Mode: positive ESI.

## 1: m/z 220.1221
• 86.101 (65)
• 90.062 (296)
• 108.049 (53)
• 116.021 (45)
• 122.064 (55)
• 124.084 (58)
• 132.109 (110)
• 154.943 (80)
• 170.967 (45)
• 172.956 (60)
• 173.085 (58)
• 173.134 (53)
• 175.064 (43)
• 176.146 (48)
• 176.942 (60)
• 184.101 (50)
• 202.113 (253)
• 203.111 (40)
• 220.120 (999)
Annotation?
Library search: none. No formula scored well. Neutral losses: 2 H2O to 184.101, C2H7N to 175.064. tR 33 s.

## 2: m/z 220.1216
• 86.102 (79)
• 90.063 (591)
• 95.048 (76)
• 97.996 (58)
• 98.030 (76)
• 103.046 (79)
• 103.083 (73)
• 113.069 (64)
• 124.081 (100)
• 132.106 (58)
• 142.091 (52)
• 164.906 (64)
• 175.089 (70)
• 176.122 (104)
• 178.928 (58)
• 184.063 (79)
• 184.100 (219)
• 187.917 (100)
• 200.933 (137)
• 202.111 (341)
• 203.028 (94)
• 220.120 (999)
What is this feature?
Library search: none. No formula scored well. Neutral losses: H2O to 202.111, 2 H2O to 184.100. tR 34 s.

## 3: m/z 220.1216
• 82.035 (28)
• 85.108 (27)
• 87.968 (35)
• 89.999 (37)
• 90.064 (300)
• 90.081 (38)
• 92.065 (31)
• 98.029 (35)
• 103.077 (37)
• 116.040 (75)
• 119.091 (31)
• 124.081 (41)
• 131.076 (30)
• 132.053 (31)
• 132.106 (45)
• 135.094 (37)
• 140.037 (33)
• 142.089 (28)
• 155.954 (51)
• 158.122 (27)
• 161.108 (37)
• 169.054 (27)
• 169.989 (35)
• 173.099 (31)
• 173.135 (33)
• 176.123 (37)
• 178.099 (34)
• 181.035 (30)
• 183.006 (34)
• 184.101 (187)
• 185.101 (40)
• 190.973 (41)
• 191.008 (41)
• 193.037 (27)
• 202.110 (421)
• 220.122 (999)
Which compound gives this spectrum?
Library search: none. No formula scored well. Neutral losses: H2O to 202.110, 2 H2O to 184.101. tR 34 s.

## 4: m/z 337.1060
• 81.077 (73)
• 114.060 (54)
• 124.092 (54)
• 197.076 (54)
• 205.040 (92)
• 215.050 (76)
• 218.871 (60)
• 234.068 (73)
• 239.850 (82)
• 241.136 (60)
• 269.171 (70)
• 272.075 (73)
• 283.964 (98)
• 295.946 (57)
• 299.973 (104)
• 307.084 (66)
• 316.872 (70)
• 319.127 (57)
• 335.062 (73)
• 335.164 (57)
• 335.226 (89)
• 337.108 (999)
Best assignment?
The ion is C18H18NaO5+. Another ion of the same compound would help confirm this. tR 35 s.

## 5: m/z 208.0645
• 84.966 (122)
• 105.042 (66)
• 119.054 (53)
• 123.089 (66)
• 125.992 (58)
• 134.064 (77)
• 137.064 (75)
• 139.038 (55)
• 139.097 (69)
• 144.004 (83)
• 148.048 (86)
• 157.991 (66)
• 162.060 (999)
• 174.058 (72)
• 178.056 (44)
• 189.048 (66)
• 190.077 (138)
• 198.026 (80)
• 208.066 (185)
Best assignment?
Ion formula probably C7H14NO4S+. This scan alone may not settle the call. tR 39 s.

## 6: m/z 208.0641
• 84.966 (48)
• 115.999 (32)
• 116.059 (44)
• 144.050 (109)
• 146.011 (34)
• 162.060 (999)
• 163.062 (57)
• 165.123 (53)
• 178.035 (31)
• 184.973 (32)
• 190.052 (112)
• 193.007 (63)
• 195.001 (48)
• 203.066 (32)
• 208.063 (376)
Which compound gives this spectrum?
Ion formula probably C7H14NO4S+. This scan alone may not settle the call. tR 40 s.

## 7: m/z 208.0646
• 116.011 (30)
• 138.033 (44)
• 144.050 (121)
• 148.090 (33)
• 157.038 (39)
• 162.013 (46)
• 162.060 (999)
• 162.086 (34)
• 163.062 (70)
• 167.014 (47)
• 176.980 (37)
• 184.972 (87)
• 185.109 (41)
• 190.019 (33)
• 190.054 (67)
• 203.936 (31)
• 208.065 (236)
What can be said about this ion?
Ion formula probably C7H14NO4S+. This scan alone may not settle the call. tR 42 s.

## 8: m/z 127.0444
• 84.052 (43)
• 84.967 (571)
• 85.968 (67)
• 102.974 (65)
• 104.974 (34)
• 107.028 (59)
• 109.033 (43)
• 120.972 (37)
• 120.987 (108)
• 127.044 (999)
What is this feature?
Reads as inorganic or metal-containing ion. tR 42 s.

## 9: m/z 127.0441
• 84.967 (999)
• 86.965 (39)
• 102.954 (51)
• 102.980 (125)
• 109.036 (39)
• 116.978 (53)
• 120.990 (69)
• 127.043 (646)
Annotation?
Reads as inorganic or metal-containing ion. tR 45 s.

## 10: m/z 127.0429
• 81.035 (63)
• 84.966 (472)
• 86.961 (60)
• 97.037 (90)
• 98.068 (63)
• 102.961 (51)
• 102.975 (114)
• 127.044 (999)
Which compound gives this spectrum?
Reads as inorganic or metal-containing ion. This scan alone may not settle the call. tR 47 s.

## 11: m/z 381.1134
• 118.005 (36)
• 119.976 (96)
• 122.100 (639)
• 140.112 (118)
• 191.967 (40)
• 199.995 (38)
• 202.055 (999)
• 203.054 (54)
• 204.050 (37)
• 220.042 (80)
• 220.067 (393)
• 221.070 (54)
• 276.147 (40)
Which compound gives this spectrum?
Ion formula probably C12H26N2NaO6S2+. tR 49 s.

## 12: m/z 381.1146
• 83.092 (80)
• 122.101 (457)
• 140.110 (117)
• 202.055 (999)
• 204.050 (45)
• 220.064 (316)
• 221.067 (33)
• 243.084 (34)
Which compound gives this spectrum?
Ion formula probably C12H26N2NaO6S2+. tR 50 s.
Peak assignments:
  202.055: C8H12NO3S+
  220.064: C8H14NO4S+

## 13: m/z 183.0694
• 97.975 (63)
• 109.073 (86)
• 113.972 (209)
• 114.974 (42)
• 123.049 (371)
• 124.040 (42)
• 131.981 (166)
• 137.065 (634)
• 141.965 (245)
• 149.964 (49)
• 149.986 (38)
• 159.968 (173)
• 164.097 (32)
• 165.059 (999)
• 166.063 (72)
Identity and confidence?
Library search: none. No formula scored well. Neutral losses: H2O to 165.059, C2H4O2 to 123.049. tR 66 s.

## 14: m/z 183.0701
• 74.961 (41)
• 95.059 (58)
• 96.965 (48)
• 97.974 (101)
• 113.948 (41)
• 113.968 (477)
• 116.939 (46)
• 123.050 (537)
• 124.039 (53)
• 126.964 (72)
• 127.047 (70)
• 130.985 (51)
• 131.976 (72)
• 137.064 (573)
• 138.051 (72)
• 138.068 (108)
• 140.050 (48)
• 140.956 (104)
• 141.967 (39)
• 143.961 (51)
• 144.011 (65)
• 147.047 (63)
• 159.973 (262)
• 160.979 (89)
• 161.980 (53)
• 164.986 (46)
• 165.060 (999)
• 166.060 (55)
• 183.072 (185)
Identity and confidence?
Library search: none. No formula scored well. Neutral losses: H2O to 165.060, CH2O2 to 137.064. tR 67 s.

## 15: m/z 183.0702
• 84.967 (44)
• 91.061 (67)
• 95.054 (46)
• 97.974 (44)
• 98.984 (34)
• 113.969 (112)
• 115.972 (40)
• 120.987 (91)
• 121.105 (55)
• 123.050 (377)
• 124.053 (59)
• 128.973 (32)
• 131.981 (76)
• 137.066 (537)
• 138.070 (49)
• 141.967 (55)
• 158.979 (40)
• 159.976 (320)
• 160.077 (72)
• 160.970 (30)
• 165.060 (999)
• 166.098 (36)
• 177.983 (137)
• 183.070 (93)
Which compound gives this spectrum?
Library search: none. No formula scored well. Neutral losses: H2O to 165.060, CH2O2 to 137.066, C2H4O2 to 123.050. tR 68 s.

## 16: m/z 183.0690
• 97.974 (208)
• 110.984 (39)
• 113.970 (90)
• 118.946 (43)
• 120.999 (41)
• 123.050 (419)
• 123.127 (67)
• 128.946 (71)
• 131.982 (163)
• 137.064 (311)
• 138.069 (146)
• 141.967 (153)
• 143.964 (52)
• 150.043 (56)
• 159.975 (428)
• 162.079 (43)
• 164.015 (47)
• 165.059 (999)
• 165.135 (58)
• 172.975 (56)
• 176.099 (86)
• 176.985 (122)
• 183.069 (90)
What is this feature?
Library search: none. No formula scored well. Neutral losses: H2O to 165.059, CH2O2 to 137.064. tR 70 s.

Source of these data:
Organism or sample type: Homo sapiens
MS platform: impact
Method: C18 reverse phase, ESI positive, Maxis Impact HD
Extract: ethanol-water (9:1)
Clinical group: healthy
Time: day 12
Material: feces
Data set: Malawi Legume Study
